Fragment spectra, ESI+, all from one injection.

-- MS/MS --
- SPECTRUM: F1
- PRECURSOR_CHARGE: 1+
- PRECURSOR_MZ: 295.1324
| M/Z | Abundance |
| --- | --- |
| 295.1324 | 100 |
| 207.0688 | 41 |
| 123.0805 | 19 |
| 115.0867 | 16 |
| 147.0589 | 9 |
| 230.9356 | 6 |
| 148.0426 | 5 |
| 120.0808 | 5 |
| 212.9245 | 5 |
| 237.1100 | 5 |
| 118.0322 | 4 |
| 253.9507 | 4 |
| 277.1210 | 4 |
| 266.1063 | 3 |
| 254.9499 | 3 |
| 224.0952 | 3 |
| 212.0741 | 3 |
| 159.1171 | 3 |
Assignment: Candidate ion formulas, none certain: C11H23N2O5S+ 0.88. If right, neutral C11H22N2O5S, [M+H]+. Assuming C11H23N2O5S+: peaks explained: 277.1210 C11H21N2O4S+, 266.1063 C10H20NO5S+, 224.0952 C8H18NO4S+, 212.0741 C10H14NO2S+, 207.0688 C8H15O4S+, 148.0426 C5H10NO2S+, 147.0589 C5H11N2OS+, 123.0805 C8H11O+, 120.0808 C8H10N+, 118.0322 C4H8NOS+, 115.0867 C5H11N2O+. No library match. Eluted at 0.7 min.

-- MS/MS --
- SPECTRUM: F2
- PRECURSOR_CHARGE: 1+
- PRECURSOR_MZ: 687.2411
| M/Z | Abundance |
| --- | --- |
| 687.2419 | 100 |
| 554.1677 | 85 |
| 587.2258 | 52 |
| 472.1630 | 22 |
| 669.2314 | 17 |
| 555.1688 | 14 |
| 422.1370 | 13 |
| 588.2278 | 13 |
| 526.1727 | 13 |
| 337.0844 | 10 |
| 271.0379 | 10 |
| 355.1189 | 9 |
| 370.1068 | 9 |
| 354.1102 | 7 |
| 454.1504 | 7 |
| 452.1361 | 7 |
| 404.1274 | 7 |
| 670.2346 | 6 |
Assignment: Precursor loses H2O to 669.2314. Candidate ion formulas, none certain: C34H43N2O9S2+ 0.21; C33H39N2O14+ 0.19. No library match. Eluted at 2.2 min.

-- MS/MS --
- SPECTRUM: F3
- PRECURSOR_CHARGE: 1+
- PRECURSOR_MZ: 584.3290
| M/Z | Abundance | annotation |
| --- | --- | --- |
| 385.2450 | 100 |  |
| 267.1342 | 66 | C13H19N2O4+ |
| 285.1448 | 40 | C13H21N2O5+ |
| 200.0919 | 33 | C9H14NO4+ |
| 201.1235 | 32 | C9H17N2O3+ |
| 283.1291 | 16 | C13H19N2O5+ |
| 185.1286 | 15 | C9H17N2O2+ |
| 100.0757 | 13 | C5H10NO+ |
| 168.1021 | 12 | C9H14NO2+ |
| 187.1079 | 9 | C8H15N2O3+ |
| 386.2488 | 9 |  |
| 384.2130 | 7 | C18H30N3O6+ |
| 166.0863 | 7 | C9H12NO2+ |
| 467.2506 | 6 | C22H35N4O7+ |
| 318.2023 | 6 | C14H28N3O5+ |
| 154.0866 | 5 | C8H12NO2+ |
| 181.0972 | 5 | C9H13N2O2+ |
| 100.0393 | 5 | C4H6NO2+ |
Assignment: C27H46N5O9+; most likely C27H45N5O9 as [M+H]+. No structure assigned. A better scan would help confirm this. Eluted at 2.9 min.

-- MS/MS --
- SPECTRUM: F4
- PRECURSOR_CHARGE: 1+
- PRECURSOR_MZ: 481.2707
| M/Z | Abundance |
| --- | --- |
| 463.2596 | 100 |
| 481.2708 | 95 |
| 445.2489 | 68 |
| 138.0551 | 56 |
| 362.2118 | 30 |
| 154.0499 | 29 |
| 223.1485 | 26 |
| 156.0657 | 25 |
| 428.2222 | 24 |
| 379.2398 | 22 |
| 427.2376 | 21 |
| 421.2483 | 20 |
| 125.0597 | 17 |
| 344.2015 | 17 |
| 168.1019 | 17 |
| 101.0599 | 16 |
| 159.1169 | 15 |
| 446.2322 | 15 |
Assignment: Precursor loses H2O to 463.2596, 2 H2O to 445.2489, 3 H2O to 427.2376, C2H4O2 to 421.2483. Candidate ion formulas, none certain: C28H37N2O5+ 0.87. If right, neutral C28H36N2O5, [M+H]+. Assuming C28H37N2O5+: main product ions: 463.2596 C28H35N2O4+, 446.2322 C28H32NO4+, 445.2489 C28H33N2O3+, 428.2222 C28H30NO3+, 427.2376 C28H31N2O2+, 421.2483 C26H33N2O3+, 379.2398 C24H31N2O2+, 362.2118 C24H28NO2+, 344.2015 C24H26NO+, 223.1485 C17H19+, 168.1019 C9H14NO2+, 159.1169 C12H15+, 156.0657 C7H10NO3+, 154.0499 C7H8NO3+, 138.0551 C7H8NO2+, 125.0597 C7H9O2+, 101.0599 C5H9O2+. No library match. Eluted at 4.3 min.

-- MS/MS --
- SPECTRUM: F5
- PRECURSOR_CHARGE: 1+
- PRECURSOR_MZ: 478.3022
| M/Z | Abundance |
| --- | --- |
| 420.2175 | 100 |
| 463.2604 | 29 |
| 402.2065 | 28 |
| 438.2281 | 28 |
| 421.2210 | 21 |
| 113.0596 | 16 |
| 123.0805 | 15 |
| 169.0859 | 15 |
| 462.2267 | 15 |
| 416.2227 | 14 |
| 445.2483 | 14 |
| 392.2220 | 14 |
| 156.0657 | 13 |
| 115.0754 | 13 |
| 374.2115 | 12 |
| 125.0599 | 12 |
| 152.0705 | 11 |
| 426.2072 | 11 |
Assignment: Ion formula probably C24H40N5O5+. A better scan would help confirm this. Much of the strong signal is not assigned to this ion. Eluted at 4.4 min.

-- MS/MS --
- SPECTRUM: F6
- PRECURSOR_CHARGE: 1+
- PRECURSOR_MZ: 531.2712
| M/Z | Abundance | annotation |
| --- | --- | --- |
| 420.2173 | 100 | C26H30NO4+ |
| 438.2280 | 28 | C26H32NO5+ (C2H7NO3 lost) |
| 402.2067 | 28 | C26H28NO3+ |
| 421.2209 | 19 |  |
| 392.2221 | 13 | C25H30NO3+ |
| 490.2211 | 12 |  |
| 374.2116 | 10 | C25H28NO2+ |
| 416.2220 | 10 | C27H30NO3+ |
| 444.2177 | 8 |  |
| 204.1022 | 6 | C12H14NO2+ |
| 384.1963 | 6 | C26H26NO2+ |
| 439.2319 | 6 |  |
| 462.2290 | 6 |  |
| 310.1807 | 5 | C20H24NO2+ |
| 403.2102 | 5 |  |
| 112.0758 | 5 | C6H10NO+ |
| 140.0708 | 4 | C7H10NO2+ |
| 201.1235 | 4 | C9H17N2O3+ |
Assignment: Ion formula probably C28H39N2O8+. Eluted at 4.5 min.

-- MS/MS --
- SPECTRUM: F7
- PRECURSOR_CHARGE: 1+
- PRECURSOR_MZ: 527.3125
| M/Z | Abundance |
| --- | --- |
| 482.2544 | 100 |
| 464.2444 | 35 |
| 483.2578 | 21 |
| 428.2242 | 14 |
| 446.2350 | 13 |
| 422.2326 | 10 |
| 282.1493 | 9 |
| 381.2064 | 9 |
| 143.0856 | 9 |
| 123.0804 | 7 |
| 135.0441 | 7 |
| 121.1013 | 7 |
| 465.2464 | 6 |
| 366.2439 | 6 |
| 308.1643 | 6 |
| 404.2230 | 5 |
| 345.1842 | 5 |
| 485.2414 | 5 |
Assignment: Precursor loses C2H7N to 482.2544. By mass alone: 143.0856 C11H11+, 121.1013 C9H13+. No formula scored well. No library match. Eluted at 4.7 min.

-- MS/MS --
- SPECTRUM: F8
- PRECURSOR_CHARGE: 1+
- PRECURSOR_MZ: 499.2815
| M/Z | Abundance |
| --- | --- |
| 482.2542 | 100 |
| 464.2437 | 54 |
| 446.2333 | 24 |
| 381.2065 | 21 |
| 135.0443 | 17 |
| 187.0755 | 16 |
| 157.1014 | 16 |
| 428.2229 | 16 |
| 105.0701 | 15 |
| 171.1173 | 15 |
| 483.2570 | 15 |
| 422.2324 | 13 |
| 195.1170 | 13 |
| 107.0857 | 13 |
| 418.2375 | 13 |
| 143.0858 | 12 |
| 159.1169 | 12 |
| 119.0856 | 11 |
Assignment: Precursor loses NH3 to 482.2542, H2O + NH3 to 464.2437. Candidate ion formulas, none certain: C28H39N2O6+ 0.56; C23H44N2NaO6S+ 0.27. Assuming C28H39N2O6+: peaks explained: 482.2542 C28H36NO6+, 464.2437 C28H34NO5+, 446.2333 C28H32NO4+, 428.2229 C28H30NO3+, 422.2324 C26H32NO4+, 418.2375 C27H32NO3+, 381.2065 C24H29O4+, 195.1170 C15H15+, 187.0755 C12H11O2+, 171.1173 C13H15+, 159.1169 C12H15+, 157.1014 C12H13+, 143.0858 C11H11+, 135.0443 C8H7O2+, 119.0856 C9H11+, 107.0857 C8H11+, 105.0701 C8H9+. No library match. Eluted at 4.9 min.

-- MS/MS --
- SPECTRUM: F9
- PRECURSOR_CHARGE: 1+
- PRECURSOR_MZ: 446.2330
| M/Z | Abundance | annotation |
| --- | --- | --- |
| 446.2329 | 100 | C28H32NO4+ (precursor) |
| 428.2226 | 36 | C28H30NO3+ (H2O lost) |
| 123.0806 | 28 | C8H11O+ |
| 169.0863 | 20 | C9H13O3+ |
| 115.0754 | 18 | C6H11O2+ |
| 125.0598 | 16 | C7H9O2+ |
| 111.0806 | 14 | C7H11O+ |
| 345.1848 | 13 | C24H25O2+ |
| 404.2222 | 11 | C26H30NO3+ (C2H2O lost) |
| 135.0803 | 11 | C9H11O+ |
| 109.0649 | 11 | C7H9O+ |
| 429.2070 | 10 | C28H29O4+ (NH3 lost) |
| 387.1953 | 10 | C26H27O3+ (C2H5NO lost) |
| 187.0755 | 10 | C12H11O2+ |
| 305.1535 | 9 | C21H21O2+ |
| 137.0965 | 9 | C9H13O+ |
| 167.1067 | 9 | C10H15O2+ |
| 113.0599 | 9 | C6H9O2+ |
Assignment: Ion formula probably C28H32NO4+. Eluted at 4.9 min.

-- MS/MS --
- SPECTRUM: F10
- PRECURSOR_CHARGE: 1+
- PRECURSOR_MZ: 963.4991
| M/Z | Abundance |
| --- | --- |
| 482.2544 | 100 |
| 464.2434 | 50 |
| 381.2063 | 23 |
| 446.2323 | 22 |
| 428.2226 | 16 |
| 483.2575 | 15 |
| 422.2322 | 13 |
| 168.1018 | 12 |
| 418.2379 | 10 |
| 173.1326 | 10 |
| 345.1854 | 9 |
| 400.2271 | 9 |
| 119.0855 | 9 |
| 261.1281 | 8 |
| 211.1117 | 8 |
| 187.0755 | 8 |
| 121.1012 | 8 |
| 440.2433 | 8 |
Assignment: The ion at 482.2544 would be the monomer if this is a proton-bound dimer. By mass alone: 173.1326 C13H17+, 121.1012 C9H13+, 119.0855 C9H11+. No formula scored well. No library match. Eluted at 5.1 min.

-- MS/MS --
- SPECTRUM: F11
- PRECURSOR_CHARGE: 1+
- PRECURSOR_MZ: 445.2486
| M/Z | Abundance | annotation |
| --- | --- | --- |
| 210.0916 | 100 | C14H12NO+ |
| 445.2497 | 38 | C28H33N2O3+ (precursor) |
| 252.1023 | 35 | C16H14NO2+ |
| 119.0857 | 33 | C9H11+ |
| 427.2381 | 28 | C28H31N2O2+ (H2O lost) |
| 186.0918 | 24 | C12H12NO+ |
| 123.0805 | 20 | C8H11O+ |
| 226.0860 | 17 | C14H12NO2+ |
| 107.0856 | 17 | C8H11+ |
| 361.2276 | 15 | C24H29N2O+ (C4H4O2 lost) |
| 212.1070 | 12 | C14H14NO+ |
| 268.0965 | 12 | C16H14NO3+ |
| 105.0701 | 12 | C8H9+ |
| 236.1072 | 12 | C16H14NO+ |
| 211.0949 | 12 |  |
| 139.0754 | 10 | C8H11O2+ |
| 250.1227 | 10 | C17H16NO+ |
| 344.2010 | 10 | C24H26NO+ |
Assignment: Ion formula probably C28H33N2O3+. Eluted at 5.2 min.
Candidates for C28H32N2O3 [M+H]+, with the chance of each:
  COc1ccc2c(c1)c1ccccc1n2CCCN1CCC(O)(c2ccccc2OC)CC1 (in silico) (0.11)
  not listed (0.89)

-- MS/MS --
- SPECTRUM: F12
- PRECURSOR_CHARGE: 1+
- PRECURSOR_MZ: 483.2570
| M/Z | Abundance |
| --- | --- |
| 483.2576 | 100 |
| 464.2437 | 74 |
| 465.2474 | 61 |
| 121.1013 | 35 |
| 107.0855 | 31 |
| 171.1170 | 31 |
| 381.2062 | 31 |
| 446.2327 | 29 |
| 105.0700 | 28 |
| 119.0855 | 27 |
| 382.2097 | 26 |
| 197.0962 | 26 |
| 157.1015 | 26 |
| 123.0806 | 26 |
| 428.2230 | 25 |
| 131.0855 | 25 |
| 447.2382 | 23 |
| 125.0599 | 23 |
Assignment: Ion formula probably C28H36NO6+. The selected precursor is its M+1 isotope peak. Eluted at 5.3 min.

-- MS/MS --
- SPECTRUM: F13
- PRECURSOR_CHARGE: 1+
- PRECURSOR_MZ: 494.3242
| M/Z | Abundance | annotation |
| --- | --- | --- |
| 150.0552 | 100 | C8H8NO2+ |
| 228.1961 | 64 | C13H26NO2+ |
| 122.0602 | 59 | C7H8NO+ |
| 221.1287 | 42 | C12H17N2O2+ |
| 210.1855 | 38 | C13H24NO+ |
| 211.1694 | 22 | C13H23O2+ |
| 267.1341 | 20 | C13H19N2O4+ |
| 193.1589 | 14 | C13H21O+ |
| 229.1994 | 7 |  |
| 143.1180 | 7 | C7H15N2O+ |
| 139.1119 | 6 | C9H15O+ |
| 141.0911 | 6 | C8H13O2+ |
| 123.0807 | 6 | C8H11O+ |
| 249.1236 | 5 | C13H17N2O3+ |
| 151.0581 | 5 |  |
| 125.0962 | 5 | C8H13O+ |
| 113.0598 | 5 | C6H9O2+ |
| 111.0806 | 4 | C7H11O+ |
Assignment: [M+H]+ of C26H43N3O6; a weak lead is Vinylamycin, C=C1C=CC(=O)NC(C)C(=O)NC(C(C)C)C(=O)OC(C(C)CCCCCC)C(CCO)C(=O)N1 or something close to it. Eluted at 5.8 min.
Candidates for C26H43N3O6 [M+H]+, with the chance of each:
  Vinylamycin, C=C1C=CC(=O)NC(C)C(=O)NC(C(C)C)C(=O)OC(C(C)CCCCCC)C(CCO)C(=O)N1 (0.22)
  not listed (0.78)

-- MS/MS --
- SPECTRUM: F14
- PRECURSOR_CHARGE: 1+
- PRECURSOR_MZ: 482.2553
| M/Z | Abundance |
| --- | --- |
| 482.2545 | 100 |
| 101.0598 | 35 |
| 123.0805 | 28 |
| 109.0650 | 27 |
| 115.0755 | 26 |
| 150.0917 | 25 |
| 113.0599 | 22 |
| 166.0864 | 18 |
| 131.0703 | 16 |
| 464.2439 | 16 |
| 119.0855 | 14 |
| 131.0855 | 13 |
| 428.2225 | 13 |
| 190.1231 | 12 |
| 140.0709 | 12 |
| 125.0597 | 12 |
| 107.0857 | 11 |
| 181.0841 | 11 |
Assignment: Precursor loses H2O to 464.2439, 3 H2O to 428.2225. Candidate ion formulas, none certain: C28H36NO6+ 0.75; C23H41NNaO6S+ 0.09. Assuming C28H36NO6+: fragments: 464.2439 C28H34NO5+, 428.2225 C28H30NO3+, 190.1231 C12H16NO+, 166.0864 C9H12NO2+, 150.0917 C9H12NO+, 140.0709 C7H10NO2+, 131.0855 C10H11+, 131.0703 C6H11O3+, 125.0597 C7H9O2+, 123.0805 C8H11O+, 119.0855 C9H11+, 115.0755 C6H11O2+, 113.0599 C6H9O2+, 109.0650 C7H9O+, 107.0857 C8H11+, 101.0598 C5H9O2+. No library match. Eluted at 5.9 min.

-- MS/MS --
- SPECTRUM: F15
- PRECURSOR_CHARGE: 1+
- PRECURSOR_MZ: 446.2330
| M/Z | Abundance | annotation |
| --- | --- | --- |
| 253.0863 | 100 | C16H13O3+ |
| 187.0756 | 65 | C12H11O2+ |
| 211.0755 | 40 | C14H11O2+ |
| 107.0857 | 28 | C8H11+ |
| 123.0806 | 27 | C8H11O+ |
| 446.2334 | 26 | C28H32NO4+ (precursor) |
| 225.0918 | 22 | C15H13O2+ |
| 237.0913 | 20 | C16H13O2+ |
| 428.2224 | 19 | C28H30NO3+ (H2O lost) |
| 263.1071 | 18 | C18H15O2+ |
| 295.0966 | 18 | C18H15O4+ |
| 113.0598 | 18 | C6H9O2+ |
| 185.1328 | 17 | C14H17+ |
| 213.0910 | 17 | C14H13O2+ |
| 125.0599 | 17 | C7H9O2+ |
| 303.1388 | 15 | C21H19O2+ |
| 135.1170 | 14 | C10H15+ |
| 403.1859 | 14 |  |
Assignment: Ion formula probably C28H32NO4+. Eluted at 6.2 min.

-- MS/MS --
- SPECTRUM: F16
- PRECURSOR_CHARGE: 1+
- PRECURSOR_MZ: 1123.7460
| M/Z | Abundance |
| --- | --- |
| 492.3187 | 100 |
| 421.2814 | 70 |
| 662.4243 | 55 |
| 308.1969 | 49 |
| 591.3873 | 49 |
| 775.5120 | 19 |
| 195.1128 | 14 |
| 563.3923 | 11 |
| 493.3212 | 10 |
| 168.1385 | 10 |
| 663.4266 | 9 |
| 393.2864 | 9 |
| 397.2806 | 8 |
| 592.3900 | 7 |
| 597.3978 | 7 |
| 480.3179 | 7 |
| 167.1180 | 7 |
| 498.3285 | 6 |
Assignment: By mass alone: 168.1385 C10H18NO+, 167.1180 C9H15N2O+. No formula scored well. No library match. Eluted at 6.6 min.

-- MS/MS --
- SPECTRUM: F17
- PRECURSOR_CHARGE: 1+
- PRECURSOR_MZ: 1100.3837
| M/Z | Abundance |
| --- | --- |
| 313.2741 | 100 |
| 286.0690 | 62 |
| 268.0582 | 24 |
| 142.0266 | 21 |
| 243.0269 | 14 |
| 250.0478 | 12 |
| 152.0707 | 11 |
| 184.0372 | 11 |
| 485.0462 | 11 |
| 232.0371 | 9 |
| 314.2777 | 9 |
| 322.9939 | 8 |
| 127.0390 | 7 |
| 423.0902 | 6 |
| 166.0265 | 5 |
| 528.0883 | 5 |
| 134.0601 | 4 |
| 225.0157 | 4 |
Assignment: By mass alone: 152.0707 C8H10NO2+, 127.0390 C6H7O3+. No formula scored well. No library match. Eluted at 6.8 min.

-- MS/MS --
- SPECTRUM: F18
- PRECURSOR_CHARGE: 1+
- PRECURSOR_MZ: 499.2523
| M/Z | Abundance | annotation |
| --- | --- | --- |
| 123.0418 | 100 | C5H8NaO2+ |
| 137.0575 | 48 | C6H10NaO2+ |
| 499.2513 | 38 | C23H40NaO10+ (precursor) |
| 181.0838 | 37 | C8H14NaO3+ |
| 237.1100 | 35 | C11H18NaO4+ |
| 369.1894 | 23 |  |
| 197.0788 | 22 | C8H14NaO4+ |
| 195.0995 | 20 | C9H16NaO3+ |
| 209.0788 | 17 | C9H14NaO4+ |
| 255.1204 | 16 | C11H20NaO5+ |
| 295.1517 | 16 | C14H24NaO5+ |
| 123.0805 | 16 | C8H11O+ |
| 309.1680 | 15 |  |
| 179.1044 | 15 | C9H16NaO2+ |
| 235.1307 | 15 | C12H20NaO3+ |
| 223.0945 | 14 | C10H16NaO4+ |
| 177.0891 | 14 | C9H14NaO2+ |
| 327.2895 | 13 | C20H39O3+ |
Assignment: C23H40NaO10+; most likely C23H40O10 as [M+Na]+. No structure assigned. A better scan would help confirm this. Eluted at 8.2 min.

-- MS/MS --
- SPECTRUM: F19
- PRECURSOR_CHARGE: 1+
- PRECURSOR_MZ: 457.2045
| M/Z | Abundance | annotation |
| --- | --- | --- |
| 123.0418 | 100 | C5H8NaO2+ |
| 137.0575 | 95 | C6H10NaO2+ |
| 197.0787 | 32 | C8H14NaO4+ |
| 253.1052 | 25 | C11H18NaO5+ |
| 267.1207 | 21 | C12H20NaO5+ |
| 181.0838 | 21 | C8H14NaO3+ |
| 179.0682 | 18 | C8H12NaO3+ |
| 193.0838 | 18 | C9H14NaO3+ |
| 121.0625 | 16 | C6H10NaO+ |
| 123.0805 | 16 | C8H11O+ |
| 457.2057 | 15 | C20H34NaO10+ (precursor) |
| 209.0789 | 15 | C9H14NaO4+ |
| 165.0525 | 13 | C7H10NaO3+ |
| 195.0991 | 12 | C9H16NaO3+ |
| 327.1425 | 12 |  |
| 325.1623 | 10 | C15H26NaO6+ |
| 255.1207 | 10 | C11H20NaO5+ |
| 251.1257 | 10 | C12H20NaO4+ |
Assignment: C20H34NaO10+; most likely C20H34O10 as [M+Na]+. No structure assigned. Eluted at 8.2 min.

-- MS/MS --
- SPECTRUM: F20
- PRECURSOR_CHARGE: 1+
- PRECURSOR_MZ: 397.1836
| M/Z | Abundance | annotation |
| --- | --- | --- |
| 209.0787 | 100 | C9H14NaO4+ |
| 397.1837 | 79 | C18H30NaO8+ (precursor) |
| 123.0417 | 52 | C5H8NaO2+ |
| 267.1205 | 35 | C12H20NaO5+ |
| 237.1100 | 31 | C11H18NaO4+ |
| 193.0838 | 31 | C9H14NaO3+ |
| 207.0994 | 31 | C10H16NaO3+ |
| 137.0574 | 29 | C6H10NaO2+ |
| 323.1470 | 14 | C15H24NaO6+ (C3H6O2 lost) |
| 223.0945 | 12 | C10H16NaO4+ |
| 181.0837 | 11 | C8H14NaO3+ |
| 177.0889 | 11 | C9H14NaO2+ |
| 179.1045 | 9 | C9H16NaO2+ |
| 121.0624 | 9 | C6H10NaO+ |
| 109.1013 | 8 | C8H13+ |
| 239.0893 | 8 | C10H16NaO5+ |
| 123.0805 | 8 | C8H11O+ |
| 179.0679 | 7 | C8H12NaO3+ |
Assignment: C18H30NaO8+; most likely C18H30O8 as [M+Na]+. No structure assigned. Eluted at 8.2 min.

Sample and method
Organism: Streptomyces sp.
Instrument: Q Exactive
Study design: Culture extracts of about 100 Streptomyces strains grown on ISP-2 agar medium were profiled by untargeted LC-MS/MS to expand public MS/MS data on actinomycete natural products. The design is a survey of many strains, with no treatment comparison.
Sample: medium: ISP-2 agar; method: C18 reversed phase, positive mode DDA, Q Exactive; material: culture extract; time: 14 days; extract: methanol
Study: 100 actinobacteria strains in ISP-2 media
